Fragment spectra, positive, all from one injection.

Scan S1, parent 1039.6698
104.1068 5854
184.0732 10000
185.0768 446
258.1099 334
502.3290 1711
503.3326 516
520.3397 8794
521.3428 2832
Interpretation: Ion formula probably C52H101N2O14P2+. RT = 412 s.
Fragment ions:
184.0732: C5H15NO4P+
104.1068: C5H14NO+

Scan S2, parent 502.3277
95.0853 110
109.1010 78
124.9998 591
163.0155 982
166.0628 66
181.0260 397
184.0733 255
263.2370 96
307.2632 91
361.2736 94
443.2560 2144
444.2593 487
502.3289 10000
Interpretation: Probably LPC O-18:4, C26H48NO6P, as [M+H]+. RT = 412 s.
Fragment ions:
502.3289: precursor
443.2560: C23H40O6P+ loss of C3H9N
361.2736: C23H37O3+ loss of C3H12NO3P
307.2632: C20H35O2+ loss of C6H14NO4P
263.2370: C18H31O+
184.0733: C5H15NO4P+
181.0260: C5H10O5P+
163.0155: C5H8O4P+
124.9998: C2H6O4P+
95.0853: C7H11+

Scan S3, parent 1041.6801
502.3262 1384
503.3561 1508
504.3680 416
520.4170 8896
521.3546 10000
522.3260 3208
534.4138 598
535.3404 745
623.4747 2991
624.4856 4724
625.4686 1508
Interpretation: Ion formula probably C52H101N2O14P2+. What was isolated is the M+2 isotope of that ion. RT = 415 s

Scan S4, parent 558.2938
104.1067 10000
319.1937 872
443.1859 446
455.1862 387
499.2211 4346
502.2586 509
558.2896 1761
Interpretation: Probably LPC 18:2, C26H50NO7P, as [M+K]+. This ion alone may not settle the call. RT = 417 s.
Fragment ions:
558.2896: precursor
499.2211: C23H41KO7P+ loss of C3H9N
104.1067: C5H14NO+

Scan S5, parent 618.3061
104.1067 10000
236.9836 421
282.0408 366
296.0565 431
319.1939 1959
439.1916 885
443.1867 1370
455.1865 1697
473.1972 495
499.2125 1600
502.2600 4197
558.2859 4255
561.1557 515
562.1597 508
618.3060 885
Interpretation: Losses from the precursor: C2H4O2 to 558.2859. By mass alone: 104.1067 C5H14NO+. Possible markers: 104.1067 (choline). No confident formula. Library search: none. RT = 418 s

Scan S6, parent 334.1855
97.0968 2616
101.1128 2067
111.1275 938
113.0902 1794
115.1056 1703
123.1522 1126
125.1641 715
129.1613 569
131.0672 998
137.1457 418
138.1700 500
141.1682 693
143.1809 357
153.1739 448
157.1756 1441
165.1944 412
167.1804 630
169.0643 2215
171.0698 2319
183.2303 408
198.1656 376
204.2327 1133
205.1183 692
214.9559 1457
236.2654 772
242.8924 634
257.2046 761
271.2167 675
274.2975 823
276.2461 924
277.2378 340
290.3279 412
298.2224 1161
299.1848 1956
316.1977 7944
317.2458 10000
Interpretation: The ion is C15H28NO7+. A better scan would help confirm this. RT = 427 s

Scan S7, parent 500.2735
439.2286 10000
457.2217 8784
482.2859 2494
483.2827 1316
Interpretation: The ion is C23H44NNaO7P+. A better scan would help confirm this. Much of the strong signal is not assigned to this ion. RT = 429 s

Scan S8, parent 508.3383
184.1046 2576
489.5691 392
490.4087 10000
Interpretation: Ion formula probably C25H51NO7P+. A better scan would help confirm this. Much of the strong signal is not assigned to this ion. RT = 432 s

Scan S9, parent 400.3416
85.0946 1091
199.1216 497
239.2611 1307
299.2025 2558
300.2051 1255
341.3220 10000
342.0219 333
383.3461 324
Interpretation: Ion formula probably C23H46NO4+. RT = 436 s

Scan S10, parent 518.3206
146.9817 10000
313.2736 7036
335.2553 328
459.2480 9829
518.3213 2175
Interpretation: A weak lead: LPC 16:0, C24H50NO7P, [M+Na]+. RT = 436 s.
Fragment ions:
518.3213: precursor
459.2480: C21H41NaO7P+ loss of C3H9N
313.2736: C19H37O3+
146.9817: C2H5NaO4P+

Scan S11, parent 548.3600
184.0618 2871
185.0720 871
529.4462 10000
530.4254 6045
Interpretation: Ion formula probably C28H53NO7P+. What was isolated is the M+2 isotope of that ion. RT = 442 s

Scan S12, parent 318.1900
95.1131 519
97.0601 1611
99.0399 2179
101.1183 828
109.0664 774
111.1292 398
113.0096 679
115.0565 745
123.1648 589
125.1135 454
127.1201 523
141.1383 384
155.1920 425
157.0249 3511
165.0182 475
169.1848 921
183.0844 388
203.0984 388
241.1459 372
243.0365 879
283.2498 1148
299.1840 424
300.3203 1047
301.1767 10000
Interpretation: The ion is C15H28NO6+. A better scan would help confirm this. Much of the strong signal is not assigned to this ion. RT = 443 s

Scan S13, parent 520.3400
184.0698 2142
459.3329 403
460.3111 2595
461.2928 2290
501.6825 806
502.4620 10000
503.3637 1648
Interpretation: Ion formula probably C26H51NO7P+. A better scan would help confirm this. Much of the strong signal is not assigned to this ion. RT = 444 s

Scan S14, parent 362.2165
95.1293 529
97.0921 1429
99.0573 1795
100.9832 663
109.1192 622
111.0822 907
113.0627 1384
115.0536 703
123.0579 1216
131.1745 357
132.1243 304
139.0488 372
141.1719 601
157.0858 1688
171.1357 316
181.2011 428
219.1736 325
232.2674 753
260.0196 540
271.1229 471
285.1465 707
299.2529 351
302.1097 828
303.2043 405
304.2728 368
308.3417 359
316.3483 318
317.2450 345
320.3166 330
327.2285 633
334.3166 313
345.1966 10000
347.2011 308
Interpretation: The ion is C17H32NO7+. A better scan would help confirm this. RT = 446 s

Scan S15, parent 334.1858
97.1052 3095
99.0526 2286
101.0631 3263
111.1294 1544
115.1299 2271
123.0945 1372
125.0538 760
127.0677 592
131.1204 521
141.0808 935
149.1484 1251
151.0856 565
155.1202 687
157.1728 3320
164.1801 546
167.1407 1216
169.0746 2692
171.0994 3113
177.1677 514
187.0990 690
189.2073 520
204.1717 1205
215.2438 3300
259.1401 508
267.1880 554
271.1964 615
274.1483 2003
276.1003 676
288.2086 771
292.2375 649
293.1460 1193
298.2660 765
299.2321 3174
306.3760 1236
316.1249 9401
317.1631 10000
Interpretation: Ion formula probably C15H28NO7+. A better scan would help confirm this. RT = 450 s

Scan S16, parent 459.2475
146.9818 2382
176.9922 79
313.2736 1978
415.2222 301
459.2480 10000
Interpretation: [M+Na]+ of C21H41O7P; a weak lead is C=COP(=O)(O)OCC(O)COC(=O)CCCCCCCCCCCCCCC or something close to it. Class: Glycerophospholipids. RT = 452 s.
Ranked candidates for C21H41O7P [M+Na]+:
C=COP(=O)(O)OCC(O)COC(=O)CCCCCCCCCCCCCCC 25%
CCCCCCCCCCCCCCCC(=O)OCC(O)COP1(=O)OCCO1 (in silico) 10%
something else 65%
Fragment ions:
459.2480: precursor
313.2736: C19H37O3+ loss of C2H4NaO4P
146.9818: C2H5NaO4P+

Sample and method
Sample origin: Homo sapiens
MS platform: LTQ Velos ETD
Method: LC-MS/MS lipidomics, positive mode
Material: blood plasma
Study: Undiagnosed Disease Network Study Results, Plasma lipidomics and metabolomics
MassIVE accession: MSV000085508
